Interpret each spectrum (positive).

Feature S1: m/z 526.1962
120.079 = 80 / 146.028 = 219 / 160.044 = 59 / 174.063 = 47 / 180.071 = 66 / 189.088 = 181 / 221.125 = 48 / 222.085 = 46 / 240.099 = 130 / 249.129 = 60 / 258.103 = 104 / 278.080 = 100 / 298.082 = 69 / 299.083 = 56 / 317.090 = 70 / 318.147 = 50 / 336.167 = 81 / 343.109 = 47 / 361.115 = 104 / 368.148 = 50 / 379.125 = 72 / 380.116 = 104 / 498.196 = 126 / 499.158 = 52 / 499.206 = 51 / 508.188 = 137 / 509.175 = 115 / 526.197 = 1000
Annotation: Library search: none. Ranked ion formulas (unconfirmed): C26H34NNaO7P+ (81% of fragment height). Elutes at 146 s.

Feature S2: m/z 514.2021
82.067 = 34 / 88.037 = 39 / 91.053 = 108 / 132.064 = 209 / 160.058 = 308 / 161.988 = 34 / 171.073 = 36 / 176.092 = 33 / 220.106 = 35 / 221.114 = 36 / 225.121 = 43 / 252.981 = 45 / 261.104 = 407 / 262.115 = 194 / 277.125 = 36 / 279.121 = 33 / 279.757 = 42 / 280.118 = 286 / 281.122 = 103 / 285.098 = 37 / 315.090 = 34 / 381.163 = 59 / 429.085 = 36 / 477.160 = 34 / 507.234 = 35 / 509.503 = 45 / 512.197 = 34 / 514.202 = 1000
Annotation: The ion is C22H32N3O11+. This scan alone may not settle the call. Elutes at 146 s.

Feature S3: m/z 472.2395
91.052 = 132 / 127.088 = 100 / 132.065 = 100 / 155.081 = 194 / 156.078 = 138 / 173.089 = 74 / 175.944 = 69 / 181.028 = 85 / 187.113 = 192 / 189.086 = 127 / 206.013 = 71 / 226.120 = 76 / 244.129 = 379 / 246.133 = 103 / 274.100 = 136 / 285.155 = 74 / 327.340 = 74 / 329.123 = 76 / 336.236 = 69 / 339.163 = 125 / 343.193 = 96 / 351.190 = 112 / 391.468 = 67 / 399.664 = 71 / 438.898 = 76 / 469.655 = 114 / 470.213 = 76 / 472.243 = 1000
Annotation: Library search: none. No formula scored well. Small ions: 132.065 C5H10NO3+. Elutes at 147 s.

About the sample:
Species: Homo sapiens
Acquired on: maXis impact HD
Sample: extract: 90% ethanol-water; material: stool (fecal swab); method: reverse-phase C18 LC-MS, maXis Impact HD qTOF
Data set: American Gut Phase 1 - Metabolomics
Repository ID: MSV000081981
